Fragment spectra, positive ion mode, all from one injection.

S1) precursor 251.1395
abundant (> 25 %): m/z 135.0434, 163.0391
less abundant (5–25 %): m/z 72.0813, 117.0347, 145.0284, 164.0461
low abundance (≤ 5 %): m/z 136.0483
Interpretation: Likely Caffeoyl putrescin, NCCCCNC(=O)C=Cc1ccc(O)c(O)c1 (C13H18N2O3, [M+H]+). Likely class: Cinnamic acids and derivatives. Estimated probability 0.88. Eluted at 32 s.
Chance of each structure for C13H18N2O3 [M+H]+: Caffeoyl putrescin, NCCCCNC(=O)C=Cc1ccc(O)c(O)c1, p=88%; none of these, p=12%

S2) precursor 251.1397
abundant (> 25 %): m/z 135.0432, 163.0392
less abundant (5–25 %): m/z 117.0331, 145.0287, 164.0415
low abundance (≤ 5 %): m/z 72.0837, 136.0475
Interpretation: Assigned ions: 163.0392 C9H7O3+, 135.0432 C8H7O2+, 117.0331 C8H5O+. Likely Caffeoyl putrescin, NCCCCNC(=O)C=Cc1ccc(O)c(O)c1 (C13H18N2O3, [M+H]+). Estimated probability 0.88. Eluted at 47 s.
Chance of each structure for C13H18N2O3 [M+H]+: Caffeoyl putrescin, NCCCCNC(=O)C=Cc1ccc(O)c(O)c1, p=88%; none of these, p=12%

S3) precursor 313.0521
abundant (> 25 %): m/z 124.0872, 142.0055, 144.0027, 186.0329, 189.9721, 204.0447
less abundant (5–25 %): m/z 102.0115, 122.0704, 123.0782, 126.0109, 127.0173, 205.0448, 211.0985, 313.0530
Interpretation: Peaks explained: 189.9721 C6H5ClNO2S+, 186.0329 C6H8N3O2S+, 142.0055 C6H5ClNO+, 124.0872 C6H10N3+. Tentatively Cc1cc(C)nc(NS(=O)(=O)c2ccc(N)c(Cl)c2)n1 (C12H13ClN4O2S, [M+H]+). Likely class: Benzene and substituted derivatives. Estimated probability 0.65. Eluted at 253 s.
Chance of each structure for C12H13ClN4O2S [M+H]+: Cc1cc(C)nc(NS(=O)(=O)c2ccc(N)c(Cl)c2)n1, p=65%; Cc1cc(C)nc(NS(=O)(=O)c2ccc(N)cc2Cl)n1, p=5%; none of these, p=30%

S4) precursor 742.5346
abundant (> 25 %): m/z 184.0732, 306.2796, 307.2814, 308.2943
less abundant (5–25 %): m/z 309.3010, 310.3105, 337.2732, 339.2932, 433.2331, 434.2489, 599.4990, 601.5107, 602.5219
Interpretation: Best ion formula, uncertain: C41H77NO8P+. Estimated probability 0.68. Eluted at 483 s.

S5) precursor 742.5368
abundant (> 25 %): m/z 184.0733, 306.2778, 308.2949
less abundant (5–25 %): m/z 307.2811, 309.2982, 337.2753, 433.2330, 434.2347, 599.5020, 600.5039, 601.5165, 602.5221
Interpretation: Best ion formula, uncertain: C41H77NO8P+. Likely class: Glycerophospholipids. Estimated probability 0.68. Eluted at 488 s.

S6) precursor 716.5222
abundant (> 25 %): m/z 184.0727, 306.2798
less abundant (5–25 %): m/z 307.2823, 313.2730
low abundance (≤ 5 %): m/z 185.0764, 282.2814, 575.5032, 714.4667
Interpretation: Ion C39H75NO8P+, likely [M+H]+ of C39H74NO8P; structure open. Likely class: Glycerophospholipids. Estimated probability 0.95. Eluted at 489 s.
Chance of each structure for C39H74NO8P [M+H]+: LNAPE 16:0/N-18:2, CCCCCC=CCC=CCCCCCCCC(=O)NCCOP(=O)(O)OCC(O)COC(=O)CCCCCCCCCCCCCCC, p=30%; CCCCCC=CCC=CCCCCCCCC(=O)NCCOP(=O)(O)OCC(COCCCCCCCCCCCCCC)OC(C)=O, p=8%; CCCCCC=CCC=CCCCCCCCC(=O)NCCOP(=O)(O)OCC(COCCCCCCCCCCC(C)C)OC(=O)CC, p=4%; none of these, p=58%

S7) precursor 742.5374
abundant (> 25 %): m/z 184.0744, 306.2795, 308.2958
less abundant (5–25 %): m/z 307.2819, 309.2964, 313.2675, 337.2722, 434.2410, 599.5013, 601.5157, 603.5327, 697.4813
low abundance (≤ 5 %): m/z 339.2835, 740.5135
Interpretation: Assigned ions: 603.5327 C39H71O4+, 599.5013 C39H67O4+, 308.2958 C20H38NO+, 306.2795 C20H36NO+. Best ion formula, uncertain: C41H77NO8P+. Likely class: Glycerophospholipids. Estimated probability 0.68. Eluted at 519 s.

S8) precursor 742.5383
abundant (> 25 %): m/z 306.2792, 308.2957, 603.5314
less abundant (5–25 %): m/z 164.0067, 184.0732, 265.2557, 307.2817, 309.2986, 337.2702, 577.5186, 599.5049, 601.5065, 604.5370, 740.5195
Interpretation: Best ion formula, uncertain: C41H77NO8P+. Estimated probability 0.68. Eluted at 523 s.
Chance of each structure for C41H76NO8P [M+H]+: LNAPE 18:1/N-18:2, CCCCCC=CCC=CCCCCCCCC(=O)NCCOP(=O)(O)OCC(O)COC(=O)CCCCCCCC=CCCCCCCCC, p=30%; none of these, p=70%

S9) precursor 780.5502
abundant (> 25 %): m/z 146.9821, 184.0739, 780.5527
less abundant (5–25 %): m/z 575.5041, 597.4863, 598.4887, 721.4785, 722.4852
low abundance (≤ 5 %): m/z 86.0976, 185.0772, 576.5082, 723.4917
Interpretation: Best ion formula, uncertain: C42H80NNaO8P+. Estimated probability 0.62. Eluted at 534 s.

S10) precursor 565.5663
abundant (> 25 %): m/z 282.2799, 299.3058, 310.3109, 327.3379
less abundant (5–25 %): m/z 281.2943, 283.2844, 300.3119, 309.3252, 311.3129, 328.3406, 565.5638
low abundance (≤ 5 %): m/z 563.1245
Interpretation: [M+H]+ of C36H72N2O2; a weak lead is N-[2-(hexadecanoylamino)ethyl]octadecanamide, CCCCCCCCCCCCCCCCCC(=O)NCCNC(=O)CCCCCCCCCCCCCCC or something close to it. Estimated probability 0.52. Eluted at 536 s.
Chance of each structure for C36H72N2O2 [M+H]+: N-[2-(hexadecanoylamino)ethyl]octadecanamide, CCCCCCCCCCCCCCCCCC(=O)NCCNC(=O)CCCCCCCCCCCCCCC, p=43%; none of these, p=57%

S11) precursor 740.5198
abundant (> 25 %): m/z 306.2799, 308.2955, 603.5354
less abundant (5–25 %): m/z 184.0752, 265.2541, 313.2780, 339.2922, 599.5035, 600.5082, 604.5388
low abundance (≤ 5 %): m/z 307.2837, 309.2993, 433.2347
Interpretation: Best ion formula, uncertain: C41H75NO8P+. This scan alone may not settle the call. Estimated probability 0.80. Eluted at 539 s.

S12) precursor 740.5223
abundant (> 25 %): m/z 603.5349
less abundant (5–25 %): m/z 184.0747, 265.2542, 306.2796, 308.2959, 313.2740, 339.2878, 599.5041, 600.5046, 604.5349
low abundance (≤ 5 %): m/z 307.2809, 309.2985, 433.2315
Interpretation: Best ion formula, uncertain: C41H75NO8P+. Likely class: Glycerophospholipids. This scan alone may not settle the call. Estimated probability 0.89. Eluted at 540 s.

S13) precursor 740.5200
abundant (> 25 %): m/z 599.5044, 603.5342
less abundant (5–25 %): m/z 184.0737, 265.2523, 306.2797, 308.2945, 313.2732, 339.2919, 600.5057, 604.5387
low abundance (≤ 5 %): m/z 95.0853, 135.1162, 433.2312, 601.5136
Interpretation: Best ion formula, uncertain: C41H75NO8P+. This scan alone may not settle the call. Estimated probability 0.73. Eluted at 549 s.

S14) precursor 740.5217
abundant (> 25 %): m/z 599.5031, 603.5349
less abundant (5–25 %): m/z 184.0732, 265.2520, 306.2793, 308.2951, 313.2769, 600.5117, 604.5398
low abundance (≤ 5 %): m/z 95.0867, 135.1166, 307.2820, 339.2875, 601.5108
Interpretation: Best ion formula, uncertain: C41H75NO8P+. This scan alone may not settle the call. Estimated probability 0.80. Eluted at 550 s.

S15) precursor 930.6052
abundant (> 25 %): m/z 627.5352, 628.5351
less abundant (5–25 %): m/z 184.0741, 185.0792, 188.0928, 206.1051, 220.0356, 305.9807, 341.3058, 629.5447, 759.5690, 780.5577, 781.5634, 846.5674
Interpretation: Ion C49H89NO13P+, likely [M+H]+ of C49H88NO13P; structure open. Estimated probability 0.87. Eluted at 564 s.
Chance of each structure for C49H88NO13P [M+H]+: CCCCCC=CCC=CCC=CCC=CCCCC(=O)OC(COC(=O)CCCCCCCCCCCCCCCCC)COP(=O)(O)OCCNCC1(O)OCC(O)C(O)C1O, p=30%; none of these, p=70%

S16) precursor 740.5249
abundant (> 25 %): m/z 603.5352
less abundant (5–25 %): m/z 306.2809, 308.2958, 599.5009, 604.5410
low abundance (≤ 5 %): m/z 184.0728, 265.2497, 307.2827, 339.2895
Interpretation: Best ion formula, uncertain: C41H75NO8P+. This scan alone may not settle the call. Estimated probability 0.87. Eluted at 574 s.

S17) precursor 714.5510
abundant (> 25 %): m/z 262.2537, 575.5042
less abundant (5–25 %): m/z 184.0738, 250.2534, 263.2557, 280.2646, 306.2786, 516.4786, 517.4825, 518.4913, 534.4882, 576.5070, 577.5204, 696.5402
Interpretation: Fragment formulas: 575.5042 C37H67O4+, 262.2537 C18H32N+. Tentatively the lipid HexCer 34:2;O3 (C40H75NO9, [M+H]+). Estimated probability 0.53. Eluted at 594 s.

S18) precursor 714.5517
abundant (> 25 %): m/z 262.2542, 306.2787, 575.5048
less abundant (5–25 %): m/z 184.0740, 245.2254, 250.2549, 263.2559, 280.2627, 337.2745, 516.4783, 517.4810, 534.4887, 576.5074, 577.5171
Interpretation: Tentatively the lipid HexCer 34:2;O3 (C40H75NO9, [M+H]+). Estimated probability 0.53. Eluted at 599 s.

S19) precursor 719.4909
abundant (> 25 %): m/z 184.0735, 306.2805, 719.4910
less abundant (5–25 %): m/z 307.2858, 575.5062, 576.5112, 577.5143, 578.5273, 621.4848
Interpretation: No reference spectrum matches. Candidate ion formulas, none certain: C37H73N2O7P2+ (score 0.10, explains 100%). Eluted at 624 s.

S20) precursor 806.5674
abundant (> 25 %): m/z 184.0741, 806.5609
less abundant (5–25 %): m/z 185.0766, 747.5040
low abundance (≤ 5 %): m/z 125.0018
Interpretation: Ion C46H81NO8P+, likely [M+H]+ of C46H80NO8P; structure open. This scan alone may not settle the call. Estimated probability 0.82. Eluted at 666 s.

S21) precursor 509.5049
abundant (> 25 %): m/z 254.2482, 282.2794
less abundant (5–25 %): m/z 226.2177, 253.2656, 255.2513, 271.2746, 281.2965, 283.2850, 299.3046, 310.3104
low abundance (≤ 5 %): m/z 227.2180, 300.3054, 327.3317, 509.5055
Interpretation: [M+H]+ of C32H64N2O2; a weak lead is N-[2-(tetradecanoylamino)ethyl]hexadecanamide, CCCCCCCCCCCCCCCC(=O)NCCNC(=O)CCCCCCCCCCCCC or something close to it. Likely class: Fatty Acyls. Estimated probability 0.50. Eluted at 669 s.
Chance of each structure for C32H64N2O2 [M+H]+: N-[2-(tetradecanoylamino)ethyl]hexadecanamide, CCCCCCCCCCCCCCCC(=O)NCCNC(=O)CCCCCCCCCCCCC, p=50%; none of these, p=50%

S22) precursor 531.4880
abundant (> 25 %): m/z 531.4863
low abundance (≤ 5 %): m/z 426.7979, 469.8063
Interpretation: Ion formula C32H64N2NaO2+; adduct and structure open. Another ion of the same compound would help confirm this. Eluted at 670 s.

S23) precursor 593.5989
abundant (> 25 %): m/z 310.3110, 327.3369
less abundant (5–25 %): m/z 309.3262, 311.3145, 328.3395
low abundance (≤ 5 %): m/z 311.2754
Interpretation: [M+H]+ of C38H76N2O2; probably CCCCCCCCCCCCCCCCCC(=O)NCCNC(=O)CCCCCCCCCCCCCCCCC or a near isomer. Likely class: Fatty Acyls. Estimated probability 0.75. Eluted at 714 s.
Chance of each structure for C38H76N2O2 [M+H]+: CCCCCCCCCCCCCCCCCC(=O)NCCNC(=O)CCCCCCCCCCCCCCCCC, p=75%; none of these, p=25%

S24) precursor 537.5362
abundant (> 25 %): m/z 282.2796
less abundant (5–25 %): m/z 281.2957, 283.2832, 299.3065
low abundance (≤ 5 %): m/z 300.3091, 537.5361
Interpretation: [M+H]+ of C34H68N2O2; a weak lead is N-[2-(hexadecanoylamino)ethyl]hexadecanamide, CCCCCCCCCCCCCCCC(=O)NCCNC(=O)CCCCCCCCCCCCCCC or something close to it. Estimated probability 0.68. Eluted at 719 s.
Chance of each structure for C34H68N2O2 [M+H]+: N-[2-(hexadecanoylamino)ethyl]hexadecanamide, CCCCCCCCCCCCCCCC(=O)NCCNC(=O)CCCCCCCCCCCCCCC, p=68%; none of these, p=32%

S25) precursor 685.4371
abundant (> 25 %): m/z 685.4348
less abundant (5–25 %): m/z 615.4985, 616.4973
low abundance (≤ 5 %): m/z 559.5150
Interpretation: Ion formula C42H63NaO4P+; adduct and structure open. Another ion of the same compound would help confirm this. Eluted at 719 s.

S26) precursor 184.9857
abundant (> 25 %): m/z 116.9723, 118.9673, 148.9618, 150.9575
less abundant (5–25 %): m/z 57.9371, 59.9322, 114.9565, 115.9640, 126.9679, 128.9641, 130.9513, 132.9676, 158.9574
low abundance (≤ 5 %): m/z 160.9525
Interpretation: Likely inorganic or metal-containing ion. Estimated probability 0.80. Eluted at 794 s.

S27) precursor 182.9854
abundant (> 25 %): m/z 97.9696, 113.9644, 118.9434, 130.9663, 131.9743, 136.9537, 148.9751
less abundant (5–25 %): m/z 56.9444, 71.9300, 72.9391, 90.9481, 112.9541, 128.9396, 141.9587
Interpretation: Likely inorganic or metal-containing ion. Estimated probability 0.80. Eluted at 805 s.

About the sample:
Source given for the study: food metagenome
Mass spectrometer: maXis
Preparation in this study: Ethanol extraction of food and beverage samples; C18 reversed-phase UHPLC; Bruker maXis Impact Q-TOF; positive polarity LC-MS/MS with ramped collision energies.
Material: food and beverage
Extract: ethanol
Method: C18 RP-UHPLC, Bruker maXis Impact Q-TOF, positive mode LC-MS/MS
Dataset: Global Foodomics dataset 3500
Tags: food
